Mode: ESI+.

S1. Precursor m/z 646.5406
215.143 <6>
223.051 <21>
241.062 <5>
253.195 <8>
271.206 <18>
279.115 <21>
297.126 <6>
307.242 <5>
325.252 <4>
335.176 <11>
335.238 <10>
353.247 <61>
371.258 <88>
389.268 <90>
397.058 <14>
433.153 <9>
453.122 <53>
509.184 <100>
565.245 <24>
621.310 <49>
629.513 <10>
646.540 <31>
C40H72NO5+; most likely C40H68O5 as [M+NH4]+. No structure assigned. Much of the strong signal is not assigned to this ion. tR 4.8 min.

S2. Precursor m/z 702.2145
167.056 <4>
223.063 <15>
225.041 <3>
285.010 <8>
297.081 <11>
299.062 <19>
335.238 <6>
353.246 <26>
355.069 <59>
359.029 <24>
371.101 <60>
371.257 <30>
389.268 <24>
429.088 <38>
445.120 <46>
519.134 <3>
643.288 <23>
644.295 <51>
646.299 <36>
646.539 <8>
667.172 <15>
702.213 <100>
Reads as siloxane background ion. This scan alone may not settle the call. Confidence 0.93. tR 4.9 min.

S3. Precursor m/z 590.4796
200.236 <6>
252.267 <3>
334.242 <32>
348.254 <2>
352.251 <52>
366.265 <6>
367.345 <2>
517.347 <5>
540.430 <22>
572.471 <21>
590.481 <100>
Tentatively 3-hydroxy-2-(pentadecanoylamino)octadecane-1-sulfonic acid, CCCCCCCCCCCCCCCC(O)C(CS(=O)(=O)O)NC(=O)CCCCCCCCCCCCCC or a related isomer (C33H67NO5S, [M+H]+). This scan alone may not settle the call. Confidence 0.57. tR 5.0 min.
Structure candidates for C33H67NO5S [M+H]+, most likely first: 2-(hexadecanoylamino)-3-hydroxyheptadecane-1-sulfonic acid, CCCCCCCCCCCCCCCC(=O)NC(CS(=O)(=O)O)C(O)CCCCCCCCCCCCCC: 15%; 3-hydroxy-2-(pentadecanoylamino)octadecane-1-sulfonic acid, CCCCCCCCCCCCCCCC(O)C(CS(=O)(=O)O)NC(=O)CCCCCCCCCCCCCC: 4%; something else: 81%
Peak assignments: 200.236: C13H30N+; 252.267: C17H34N+; 334.242: C17H36NO3S+; 348.254: C18H38NO3S+; 352.251: C17H38NO4S+; 366.265: C18H40NO4S+; 572.471: C33H66NO4S+ (loss of H2O); 590.481: C33H68NO5S+ (precursor)

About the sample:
Species: Mus musculus
Sample: treatment: maternal Western diet plus BPA; material: plasma; time: 10 months
Data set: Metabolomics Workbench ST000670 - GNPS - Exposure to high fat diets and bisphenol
